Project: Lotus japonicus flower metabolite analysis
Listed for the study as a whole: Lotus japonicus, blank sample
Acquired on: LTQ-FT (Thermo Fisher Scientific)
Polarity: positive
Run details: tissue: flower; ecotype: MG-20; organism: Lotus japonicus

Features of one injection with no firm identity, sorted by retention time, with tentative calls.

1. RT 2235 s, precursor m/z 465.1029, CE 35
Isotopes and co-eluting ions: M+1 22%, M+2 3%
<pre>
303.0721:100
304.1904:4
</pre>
The ion is C21H21O12+. A better scan would help confirm this.
Ranked candidates for C21H21O12 [M]+: 0.21 Delphinidin 3-galactoside, OCC1OC(Oc2cc3c(O)cc(O)cc3[o+]c2-c2cc(O)c(O)c(O)c2)C(O)C(O)C1O | 0.79 not listed
Peak formulas, by exact mass: 303.0721 C12H15O9+

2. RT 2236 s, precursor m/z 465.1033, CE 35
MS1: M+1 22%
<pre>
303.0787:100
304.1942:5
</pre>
The ion is C21H21O12+. A better scan would help confirm this. Much of the strong signal is not assigned to this ion.

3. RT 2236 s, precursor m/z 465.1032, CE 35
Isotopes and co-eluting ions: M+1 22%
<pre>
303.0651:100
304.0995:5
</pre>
The ion is C21H21O12+. A better scan would help confirm this.
Ranked candidates for C21H21O12 [M]+: 0.21 Delphinidin 3-galactoside, OCC1OC(Oc2cc3c(O)cc(O)cc3[o+]c2-c2cc(O)c(O)c(O)c2)C(O)C(O)C1O | 0.79 not listed
Peak formulas, by exact mass: 303.0651 C19H11O4+

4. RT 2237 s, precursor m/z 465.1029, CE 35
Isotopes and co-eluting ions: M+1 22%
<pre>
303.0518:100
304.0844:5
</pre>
The ion is C21H21O12+. A better scan would help confirm this.
Ranked candidates for C21H21O12 [M]+: 0.21 Delphinidin 3-galactoside, OCC1OC(Oc2cc3c(O)cc(O)cc3[o+]c2-c2cc(O)c(O)c(O)c2)C(O)C(O)C1O | 0.79 not listed
Peak formulas, by exact mass: 303.0518 C15H11O7+

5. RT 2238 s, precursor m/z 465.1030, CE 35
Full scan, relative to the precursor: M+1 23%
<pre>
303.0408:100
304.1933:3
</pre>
The ion is C21H21O12+. A better scan would help confirm this. Much of the strong signal is not assigned to this ion.

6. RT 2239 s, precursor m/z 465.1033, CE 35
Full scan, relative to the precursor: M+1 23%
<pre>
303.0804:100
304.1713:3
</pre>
The ion is C21H21O12+. A better scan would help confirm this. Much of the strong signal is not assigned to this ion.

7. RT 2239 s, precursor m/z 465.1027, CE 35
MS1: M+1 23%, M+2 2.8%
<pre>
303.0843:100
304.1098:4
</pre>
The ion is C21H21O12+. A better scan would help confirm this.
Ranked candidates for C21H21O12 [M]+: 0.21 Delphinidin 3-galactoside, OCC1OC(Oc2cc3c(O)cc(O)cc3[o+]c2-c2cc(O)c(O)c(O)c2)C(O)C(O)C1O | 0.79 not listed
Peak formulas, by exact mass: 303.0843 C16H15O6+

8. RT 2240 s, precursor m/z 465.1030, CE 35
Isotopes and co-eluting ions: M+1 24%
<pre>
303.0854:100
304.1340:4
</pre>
The ion is C21H21O12+. A better scan would help confirm this.
Ranked candidates for C21H21O12 [M]+: 0.21 Delphinidin 3-galactoside, OCC1OC(Oc2cc3c(O)cc(O)cc3[o+]c2-c2cc(O)c(O)c(O)c2)C(O)C(O)C1O | 0.79 not listed
Peak formulas, by exact mass: 303.0854 C16H15O6+

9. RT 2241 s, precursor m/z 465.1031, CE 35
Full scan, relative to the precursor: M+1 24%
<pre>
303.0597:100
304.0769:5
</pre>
The ion is C21H21O12+. A better scan would help confirm this. Much of the strong signal is not assigned to this ion.

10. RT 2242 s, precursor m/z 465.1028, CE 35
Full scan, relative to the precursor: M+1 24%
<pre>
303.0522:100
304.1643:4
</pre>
The ion is C21H21O12+. A better scan would help confirm this.
Ranked candidates for C21H21O12 [M]+: 0.21 Delphinidin 3-galactoside, OCC1OC(Oc2cc3c(O)cc(O)cc3[o+]c2-c2cc(O)c(O)c(O)c2)C(O)C(O)C1O | 0.79 not listed
Peak formulas, by exact mass: 303.0522 C15H11O7+

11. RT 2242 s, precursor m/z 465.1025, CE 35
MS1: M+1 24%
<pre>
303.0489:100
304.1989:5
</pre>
The ion is C21H21O12+. A better scan would help confirm this.
Ranked candidates for C21H21O12 [M]+: 0.21 Delphinidin 3-galactoside, OCC1OC(Oc2cc3c(O)cc(O)cc3[o+]c2-c2cc(O)c(O)c(O)c2)C(O)C(O)C1O | 0.79 not listed
Peak formulas, by exact mass: 303.0489 C15H11O7+

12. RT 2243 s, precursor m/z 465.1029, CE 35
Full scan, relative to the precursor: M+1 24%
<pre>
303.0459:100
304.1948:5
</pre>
The ion is C21H21O12+. A better scan would help confirm this. Much of the strong signal is not assigned to this ion.

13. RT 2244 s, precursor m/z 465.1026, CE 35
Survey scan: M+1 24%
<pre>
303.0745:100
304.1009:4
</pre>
The ion is C21H21O12+. A better scan would help confirm this. Much of the strong signal is not assigned to this ion.

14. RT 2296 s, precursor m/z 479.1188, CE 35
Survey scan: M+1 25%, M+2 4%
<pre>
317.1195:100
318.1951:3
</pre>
The ion is C22H23O12+. A better scan would help confirm this.

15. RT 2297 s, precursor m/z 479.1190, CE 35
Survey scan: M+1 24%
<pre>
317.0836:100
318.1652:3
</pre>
The ion is C22H23O12+. A better scan would help confirm this.
